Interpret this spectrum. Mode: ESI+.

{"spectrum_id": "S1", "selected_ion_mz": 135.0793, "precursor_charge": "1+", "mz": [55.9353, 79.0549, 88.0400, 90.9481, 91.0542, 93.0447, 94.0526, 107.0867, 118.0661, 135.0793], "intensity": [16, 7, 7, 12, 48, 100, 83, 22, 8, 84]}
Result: Best ion formula, uncertain: C9H11O+. RT 0.1 min.

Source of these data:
Instrument: Q-Exactive
Run type: blank
Dataset: Mouse Fecal Metabolites
